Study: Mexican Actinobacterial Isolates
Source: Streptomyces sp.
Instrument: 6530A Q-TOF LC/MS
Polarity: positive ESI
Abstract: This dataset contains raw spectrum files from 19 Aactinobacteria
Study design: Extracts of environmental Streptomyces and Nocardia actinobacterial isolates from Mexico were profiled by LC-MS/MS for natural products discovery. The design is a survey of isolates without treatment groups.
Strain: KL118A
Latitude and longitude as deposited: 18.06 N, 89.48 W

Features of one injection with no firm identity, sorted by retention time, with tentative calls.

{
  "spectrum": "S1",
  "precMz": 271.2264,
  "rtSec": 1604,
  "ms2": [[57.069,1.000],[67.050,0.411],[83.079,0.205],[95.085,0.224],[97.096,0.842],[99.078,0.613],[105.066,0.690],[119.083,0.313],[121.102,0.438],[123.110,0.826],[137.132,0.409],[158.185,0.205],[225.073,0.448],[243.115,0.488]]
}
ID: Best ion formula, uncertain: C16H31O3+. A better scan would help confirm this. Much of the strong signal is not assigned to this ion.

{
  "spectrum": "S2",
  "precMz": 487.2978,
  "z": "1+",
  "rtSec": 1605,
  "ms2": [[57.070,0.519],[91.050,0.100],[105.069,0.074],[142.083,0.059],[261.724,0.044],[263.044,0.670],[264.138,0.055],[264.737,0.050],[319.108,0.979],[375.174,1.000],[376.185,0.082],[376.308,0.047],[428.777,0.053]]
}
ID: Tentatively CC(C)(C)c1cc2c(c(C(C)(C)C)c1)OP(=O)(O)Oc1c(cc(C(C)(C)C)cc1C(C)(C)C)C2 (C29H43O4P, [M+H]+). Confidence 0.51.
Possible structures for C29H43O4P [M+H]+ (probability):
- CC(C)(C)c1cc2c(c(C(C)(C)C)c1)OP(=O)(O)Oc1c(cc(C(C)(C)C)cc1C(C)(C)C)C2, p=51%
- CC(C)(C)c1ccc2c(C(C)(C)C)c1Cc1c(C(C)(C)C)ccc(c1C(C)(C)C)OP(=O)(O)O2, p=4%
- COP1(=O)Oc2c(cc(C(C)(C)C)cc2C(C)(C)C)-c2cc(C(C)(C)C)cc(C(C)(C)C)c2O1, p=4%
- CC(C)(C)c1cc2c(c(C(C)(C)C)c1)Cc1c(cc(C(C)(C)C)cc1C(C)(C)C)OP(=O)(O)O2, p=4%
- not listed, p=37%
Fragment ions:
- 375.174: C21H28O4P+
- 319.108: C17H20O4P+
- 263.044: C13H12O4P+
- 105.069: C8H9+
- 57.070: C4H9+

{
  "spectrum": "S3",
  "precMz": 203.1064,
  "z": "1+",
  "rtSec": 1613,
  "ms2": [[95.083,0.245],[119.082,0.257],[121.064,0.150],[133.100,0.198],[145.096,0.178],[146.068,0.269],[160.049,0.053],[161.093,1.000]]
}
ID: Composition C13H15O2+; not identified further. A better scan would help confirm this. Confidence 0.97.
Fragment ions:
- 161.093: C11H13O+ (C2H2O lost)
- 133.100: C10H13+ (C3H2O2 lost)
- 121.064: C8H9O+ (C5H6O lost)

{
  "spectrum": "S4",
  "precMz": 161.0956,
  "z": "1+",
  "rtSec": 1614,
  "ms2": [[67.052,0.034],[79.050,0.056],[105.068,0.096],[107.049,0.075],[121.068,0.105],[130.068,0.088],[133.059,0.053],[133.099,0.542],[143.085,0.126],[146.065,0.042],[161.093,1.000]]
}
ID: Likely formula C11H12O ([M+H]+, ion C11H13O+). Confidence 0.87.
Possible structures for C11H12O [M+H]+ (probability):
- bicyclo[4.4.1]undeca-3,7,9-trien-2-one, O=C1C=CCC2C=CC=CC1C2, p=20%
- 8-methylidenebicyclo[4.3.1]deca-2,4-dien-10-one, C=C1CC2C=CC=CC(C1)C2=O, p=11%
- 10-methyltricyclo[5.3.0.02,10]deca-3,5-dien-9-one, CC12C(=O)CC3C=CC=CC1C32, p=8%
- not listed, p=61%
Fragment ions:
- 161.093: C11H13O+ (precursor)
- 143.085: C11H11+ (H2O lost)
- 133.099: C10H13+ (CO lost)
- 107.049: C7H7O+ (C4H6 lost)
- 105.068: C8H9+ (C3H4O lost)
- 67.052: C5H7+ (C6H6O lost)

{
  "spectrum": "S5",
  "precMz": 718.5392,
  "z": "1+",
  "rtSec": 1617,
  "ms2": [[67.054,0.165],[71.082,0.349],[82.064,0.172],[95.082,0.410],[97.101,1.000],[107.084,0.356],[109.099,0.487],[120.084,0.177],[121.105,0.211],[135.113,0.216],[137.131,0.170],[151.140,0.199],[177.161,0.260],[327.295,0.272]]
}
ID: Likely formula C39H73O8P ([M+NH4]+, ion C39H77NO8P+). Confidence 0.92.
Fragment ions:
- 177.161: C13H21+
- 137.131: C10H17+
- 109.099: C8H13+
- 107.084: C8H11+
- 97.101: C7H13+
- 67.054: C5H7+

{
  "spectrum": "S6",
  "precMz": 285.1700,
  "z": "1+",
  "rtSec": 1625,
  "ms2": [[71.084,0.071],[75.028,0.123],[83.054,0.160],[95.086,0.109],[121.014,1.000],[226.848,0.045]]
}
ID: Ranked ion formulas (unconfirmed): C16H21N4O+ (score 0.52, explains 71%). The first would be C16H20N4O as [M+H]+. Under C16H21N4O+: main product ions: 121.014 C4HN4O+, 95.086 C7H11+, 71.084 C5H11+.

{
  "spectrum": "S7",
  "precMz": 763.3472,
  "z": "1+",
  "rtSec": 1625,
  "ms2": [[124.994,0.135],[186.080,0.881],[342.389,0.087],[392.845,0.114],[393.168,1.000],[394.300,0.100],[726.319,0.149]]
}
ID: Best ion formula, uncertain: C44H52NaO10+. Another ion of the same compound would help confirm this. Much of the strong signal is not assigned to this ion.

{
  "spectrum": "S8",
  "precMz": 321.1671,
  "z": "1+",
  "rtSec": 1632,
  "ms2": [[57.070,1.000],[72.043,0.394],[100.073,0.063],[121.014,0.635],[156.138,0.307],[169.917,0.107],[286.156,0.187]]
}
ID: Small ions: 72.043 C3H6NO+, 57.070 C4H9+.

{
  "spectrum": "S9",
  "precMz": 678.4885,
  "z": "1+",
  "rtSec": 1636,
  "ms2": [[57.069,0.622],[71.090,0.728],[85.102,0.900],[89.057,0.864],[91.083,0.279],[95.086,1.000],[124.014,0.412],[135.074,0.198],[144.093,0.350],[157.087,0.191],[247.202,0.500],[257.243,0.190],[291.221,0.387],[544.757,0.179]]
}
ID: Small ions: 95.086 C7H11+, 85.102 C6H13+, 57.069 C4H9+.

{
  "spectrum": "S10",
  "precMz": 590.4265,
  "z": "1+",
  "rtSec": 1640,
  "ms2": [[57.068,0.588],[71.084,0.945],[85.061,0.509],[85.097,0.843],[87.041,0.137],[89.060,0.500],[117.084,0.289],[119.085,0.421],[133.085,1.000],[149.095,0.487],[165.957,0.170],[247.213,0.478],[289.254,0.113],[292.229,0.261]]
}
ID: Best ion formula, uncertain: C31H60NO9+. Confidence 0.79.
Fragment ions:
- 289.254: C20H33O+
- 149.095: C10H13O+
- 119.085: C9H11+
- 71.084: C5H11+
- 57.068: C4H9+

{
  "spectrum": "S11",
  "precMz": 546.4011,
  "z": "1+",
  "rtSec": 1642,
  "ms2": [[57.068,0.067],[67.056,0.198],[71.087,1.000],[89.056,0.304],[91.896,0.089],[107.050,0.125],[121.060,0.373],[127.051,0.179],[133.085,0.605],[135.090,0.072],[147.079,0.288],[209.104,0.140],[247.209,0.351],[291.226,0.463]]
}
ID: Best ion formula, uncertain: C29H56NO8+. A better scan would help confirm this. Confidence 0.69.
Possible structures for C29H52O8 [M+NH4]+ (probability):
- CCCCCCCCCc1ccc(OCCOCCOCCOCCOCCOCCOCCO)cc1, p=24%
- not listed, p=76%
Fragment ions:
- 147.079: C10H11O+
- 107.050: C7H7O+
- 71.087: C5H11+
- 57.068: C4H9+

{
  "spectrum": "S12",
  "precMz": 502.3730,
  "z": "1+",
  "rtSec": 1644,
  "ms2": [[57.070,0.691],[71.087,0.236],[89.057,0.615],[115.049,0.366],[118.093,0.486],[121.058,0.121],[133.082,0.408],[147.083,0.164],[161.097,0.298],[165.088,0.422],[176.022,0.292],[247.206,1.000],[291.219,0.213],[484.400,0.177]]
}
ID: Likely formula C27H48O7 ([M+NH4]+, ion C27H52NO7+).

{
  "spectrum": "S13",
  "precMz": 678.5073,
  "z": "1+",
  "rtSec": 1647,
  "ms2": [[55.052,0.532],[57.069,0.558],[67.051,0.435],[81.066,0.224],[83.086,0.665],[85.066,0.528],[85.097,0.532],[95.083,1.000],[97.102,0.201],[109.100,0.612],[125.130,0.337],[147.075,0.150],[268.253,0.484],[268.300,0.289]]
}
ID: Best ion formula, uncertain: C36H73NO8P+. Likely class: Glycerophospholipids. Confidence 0.85.
Fragment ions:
- 268.300: C18H38N+
- 125.130: C9H17+
- 109.100: C8H13+
- 97.102: C7H13+
- 95.083: C7H11+
- 85.066: C5H9O+
- 83.086: C6H11+
- 57.069: C4H9+
- 55.052: C4H7+

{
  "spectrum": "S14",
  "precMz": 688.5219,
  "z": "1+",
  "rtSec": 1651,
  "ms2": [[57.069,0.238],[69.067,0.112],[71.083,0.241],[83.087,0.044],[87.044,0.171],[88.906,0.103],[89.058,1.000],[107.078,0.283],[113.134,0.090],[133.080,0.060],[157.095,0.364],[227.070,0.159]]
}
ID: Best ion formula, uncertain: C34H74NO12+. Confidence 0.53.
Possible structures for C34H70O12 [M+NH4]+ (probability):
- CCCCCCCCCCCCOCCOCCOCCOCCOCCOCCOCCOCCOCCOCCOCCO, p=17%
- not listed, p=83%
Fragment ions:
- 227.070: C14H11O3+
- 89.058: C4H9O2+
- 87.044: C4H7O2+
- 83.087: C6H11+
- 71.083: C5H11+
- 57.069: C4H9+

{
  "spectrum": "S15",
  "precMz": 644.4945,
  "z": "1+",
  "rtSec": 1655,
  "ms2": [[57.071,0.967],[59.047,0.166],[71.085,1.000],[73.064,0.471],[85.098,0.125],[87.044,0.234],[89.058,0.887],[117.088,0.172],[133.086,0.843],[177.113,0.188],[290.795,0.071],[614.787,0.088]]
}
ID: Tentatively CCCCCCCCCCCCOCCOCCOCCOCCOCCOCCOCCOCCOCCOCCO or a related isomer (C32H66O11, [M+NH4]+). Likely class: Organooxygen compounds. Confidence 0.52.
Possible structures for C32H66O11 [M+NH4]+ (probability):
- CCCCCCCCCCCCOCCOCCOCCOCCOCCOCCOCCOCCOCCOCCO, p=52%
- not listed, p=48%
Fragment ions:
- 177.113: C8H17O4+
- 133.086: C6H13O3+
- 117.088: C6H13O2+
- 89.058: C4H9O2+
- 87.044: C4H7O2+
- 73.064: C4H9O+
- 71.085: C5H11+
- 59.047: C3H7O+
- 57.071: C4H9+

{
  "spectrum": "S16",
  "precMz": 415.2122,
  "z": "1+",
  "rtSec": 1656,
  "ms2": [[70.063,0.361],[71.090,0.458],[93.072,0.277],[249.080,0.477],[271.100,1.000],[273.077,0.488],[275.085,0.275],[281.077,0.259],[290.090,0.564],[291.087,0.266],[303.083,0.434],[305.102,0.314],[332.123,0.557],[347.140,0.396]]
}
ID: Small ions: 70.063 C4H8N+. Ranked ion formulas (unconfirmed): C25H27N4O2+ (score 0.11, explains 82%).

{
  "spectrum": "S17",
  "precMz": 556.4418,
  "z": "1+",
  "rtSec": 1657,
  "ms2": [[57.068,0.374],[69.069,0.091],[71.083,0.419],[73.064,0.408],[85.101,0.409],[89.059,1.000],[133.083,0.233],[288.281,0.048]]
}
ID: Likely Octaethylene glycol monododecyl ether, CCCCCCCCCCCCOCCOCCOCCOCCOCCOCCOCCOCCO or a close isomer (C28H58O9, [M+NH4]+). Likely class: Organooxygen compounds. Confidence 0.73.
Possible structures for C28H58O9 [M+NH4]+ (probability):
- Octaethylene glycol monododecyl ether, CCCCCCCCCCCCOCCOCCOCCOCCOCCOCCOCCOCCO, p=73%
- not listed, p=27%
Fragment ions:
- 89.059: C4H9O2+
- 85.101: C6H13+
- 73.064: C4H9O+
- 71.083: C5H11+
- 69.069: C5H9+
- 57.068: C4H9+

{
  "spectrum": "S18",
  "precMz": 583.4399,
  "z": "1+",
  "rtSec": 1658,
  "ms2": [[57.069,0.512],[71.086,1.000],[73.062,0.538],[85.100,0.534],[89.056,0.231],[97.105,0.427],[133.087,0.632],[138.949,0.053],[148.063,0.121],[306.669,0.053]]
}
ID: Likely Polidocanol, CCCCCCCCCCCCOCCOCCOCCOCCOCCOCCOCCOCCOCCO or a close isomer (C30H62O10, [M+H]+). Likely class: Organooxygen compounds. Confidence 0.82.
Possible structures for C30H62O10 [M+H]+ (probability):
- Polidocanol, CCCCCCCCCCCCOCCOCCOCCOCCOCCOCCOCCOCCOCCO, p=82%
- not listed, p=18%
Fragment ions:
- 85.100: C6H13+
- 73.062: C4H9O+
- 71.086: C5H11+
- 57.069: C4H9+

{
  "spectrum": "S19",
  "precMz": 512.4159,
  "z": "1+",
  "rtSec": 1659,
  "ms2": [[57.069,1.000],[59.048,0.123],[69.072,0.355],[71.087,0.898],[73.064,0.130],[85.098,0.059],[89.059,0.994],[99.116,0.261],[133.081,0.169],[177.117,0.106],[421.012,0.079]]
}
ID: Tentatively Dodecylheptaglycol, CCCCCCCCCCCCOCCOCCOCCOCCOCCOCCOCCO or a related isomer (C26H54O8, [M+NH4]+). Likely class: Organooxygen compounds. Confidence 0.50.
Possible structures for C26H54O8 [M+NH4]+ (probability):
- Dodecylheptaglycol, CCCCCCCCCCCCOCCOCCOCCOCCOCCOCCOCCO, p=50%
- not listed, p=50%
Fragment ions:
- 99.116: C7H15+
- 89.059: C4H9O2+
- 73.064: C4H9O+
- 71.087: C5H11+
- 59.048: C3H7O+
- 57.069: C4H9+

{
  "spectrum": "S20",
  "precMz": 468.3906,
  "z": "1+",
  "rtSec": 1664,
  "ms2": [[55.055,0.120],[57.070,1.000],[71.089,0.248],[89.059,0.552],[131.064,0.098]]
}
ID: Tentatively Hexaethylene glycol monododecyl ether, CCCCCCCCCCCCOCCOCCOCCOCCOCCOCCO or a related isomer (C24H50O7, [M+NH4]+). Confidence 0.55.
Possible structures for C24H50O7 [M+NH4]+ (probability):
- Hexaethylene glycol monododecyl ether, CCCCCCCCCCCCOCCOCCOCCOCCOCCOCCO, p=55%
- not listed, p=45%
Fragment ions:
- 57.070: C4H9+
- 55.055: C4H7+

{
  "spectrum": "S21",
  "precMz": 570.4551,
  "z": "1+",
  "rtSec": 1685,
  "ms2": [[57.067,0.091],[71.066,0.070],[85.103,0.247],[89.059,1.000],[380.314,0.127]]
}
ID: Best ion formula, uncertain: C29H64NO9+. A better scan would help confirm this. Confidence 0.56.
Possible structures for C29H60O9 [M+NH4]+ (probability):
- CCCCCCCCCCCCCOCCOCCOCCOCCOCCOCCOCCOCCO, p=12%
- CCCCCCCCCCCC(C)OCCOCCOCCOCCOCCOCCOCCOCCO, p=8%
- not listed, p=80%
Fragment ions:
- 89.059: C4H9O2+

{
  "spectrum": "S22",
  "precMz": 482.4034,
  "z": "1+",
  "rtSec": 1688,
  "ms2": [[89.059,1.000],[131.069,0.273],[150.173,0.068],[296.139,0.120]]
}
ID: Likely formula C25H52O7 ([M+NH4]+, ion C25H56NO7+). A better scan would help confirm this. Confidence 0.87.
Possible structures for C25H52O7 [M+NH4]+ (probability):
- CCCCCCCCCCCCCOCCOCCOCCOCCOCCOCCO, p=39%
- not listed, p=61%
Fragment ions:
- 131.069: C6H11O3+

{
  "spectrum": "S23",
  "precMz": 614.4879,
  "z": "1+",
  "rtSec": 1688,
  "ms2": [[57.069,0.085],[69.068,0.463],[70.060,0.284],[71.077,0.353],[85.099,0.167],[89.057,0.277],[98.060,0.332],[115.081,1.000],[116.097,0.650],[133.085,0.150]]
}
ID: Small ions: 85.099 C6H13+, 69.068 C5H9+, 57.069 C4H9+.

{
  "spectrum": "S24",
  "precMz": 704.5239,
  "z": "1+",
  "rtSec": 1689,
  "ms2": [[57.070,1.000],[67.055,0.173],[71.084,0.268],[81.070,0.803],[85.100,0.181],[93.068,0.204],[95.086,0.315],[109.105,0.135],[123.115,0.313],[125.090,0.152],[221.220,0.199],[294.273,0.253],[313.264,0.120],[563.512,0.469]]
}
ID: Best ion formula, uncertain: C38H75NO8P+. Confidence 0.60.
Possible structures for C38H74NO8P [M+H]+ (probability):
- CCCCCCCCCCCCCCCC(=O)OCC(COP(=O)(O)OCCN)OC(=O)CCCCCCCC1CC1CCCCCC, p=14%
- not listed, p=86%
Fragment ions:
- 563.512: C33H72O4P+
- 123.115: C9H15+
- 95.086: C7H11+
- 93.068: C7H9+
- 85.100: C6H13+
- 81.070: C6H9+
- 71.084: C5H11+
- 67.055: C5H7+
- 57.070: C4H9+

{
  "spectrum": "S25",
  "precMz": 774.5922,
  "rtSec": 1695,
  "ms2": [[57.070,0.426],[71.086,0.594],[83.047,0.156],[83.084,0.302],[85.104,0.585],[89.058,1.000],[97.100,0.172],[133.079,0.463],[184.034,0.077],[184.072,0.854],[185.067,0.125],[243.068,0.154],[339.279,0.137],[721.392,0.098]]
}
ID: Small ions: 97.100 C7H13+, 89.058 C4H9O2+, 83.084 C6H11+, 71.086 C5H11+, 57.070 C4H9+.

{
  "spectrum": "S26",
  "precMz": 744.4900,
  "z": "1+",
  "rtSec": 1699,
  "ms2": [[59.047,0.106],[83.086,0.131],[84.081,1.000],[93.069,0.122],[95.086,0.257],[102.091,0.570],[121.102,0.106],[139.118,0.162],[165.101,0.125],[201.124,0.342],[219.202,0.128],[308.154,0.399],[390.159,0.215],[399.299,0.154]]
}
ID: Likely Nocardichelin A, CCCCCCCCCCCCCC=CC(=O)N(O)CCCCCNC(=O)CCC(=O)N(O)CCCCCNC(=O)C1COC(c2ccccc2O)=N1 or a close isomer (C40H65N5O8, [M+H]+). Confidence 0.83.
Possible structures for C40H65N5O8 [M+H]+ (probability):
- Nocardichelin A, CCCCCCCCCCCCCC=CC(=O)N(O)CCCCCNC(=O)CCC(=O)N(O)CCCCCNC(=O)C1COC(c2ccccc2O)=N1, p=83%
- not listed, p=17%
Fragment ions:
- 308.154: C10H22N5O6+
- 165.101: C9H13N2O+
- 121.102: C9H13+
- 102.091: C5H12NO+
- 95.086: C7H11+
- 93.069: C7H9+
- 84.081: C5H10N+
- 83.086: C6H11+

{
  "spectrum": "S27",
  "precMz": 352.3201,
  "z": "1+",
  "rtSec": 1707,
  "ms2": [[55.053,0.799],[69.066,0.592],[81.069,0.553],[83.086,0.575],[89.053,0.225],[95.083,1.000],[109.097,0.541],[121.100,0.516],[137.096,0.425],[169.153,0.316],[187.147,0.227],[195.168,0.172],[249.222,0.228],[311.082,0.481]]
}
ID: Best ion formula, uncertain: C22H42NO2+. A better scan would help confirm this. Confidence 0.89.
Fragment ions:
- 249.222: C17H29O+
- 187.147: C14H19+
- 137.096: C9H13O+
- 121.100: C9H13+
- 95.083: C7H11+
- 83.086: C6H11+
- 81.069: C6H9+
- 55.053: C4H7+

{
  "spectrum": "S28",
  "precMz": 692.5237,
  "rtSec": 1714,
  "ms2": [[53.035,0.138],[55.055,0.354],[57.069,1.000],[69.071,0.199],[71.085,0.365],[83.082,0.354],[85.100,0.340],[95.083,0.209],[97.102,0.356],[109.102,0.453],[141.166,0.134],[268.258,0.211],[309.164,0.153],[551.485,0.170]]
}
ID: Tentatively the lipid PE 32:0 (C37H74NO8P, [M+H]+). Confidence 0.50.
Fragment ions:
- 109.102: C8H13+
- 97.102: C7H13+
- 85.100: C6H13+
- 71.085: C5H11+
- 57.069: C4H9+
- 55.055: C4H7+

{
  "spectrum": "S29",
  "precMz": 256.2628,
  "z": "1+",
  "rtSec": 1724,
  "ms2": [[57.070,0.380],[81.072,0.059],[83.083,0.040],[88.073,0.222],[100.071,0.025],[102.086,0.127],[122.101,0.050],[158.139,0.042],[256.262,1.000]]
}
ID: Tentatively Palmitamide, CCCCCCCCCCCCCCCC(N)=O or a related isomer (C16H33NO, [M+H]+). Confidence 0.61.
Possible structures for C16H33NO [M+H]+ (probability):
- Palmitamide, CCCCCCCCCCCCCCCC(N)=O, p=61%
- not listed, p=39%
Fragment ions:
- 256.262: C16H34NO+ (precursor)
- 88.073: C4H10NO+
- 83.083: C6H11+
- 57.070: C4H9+
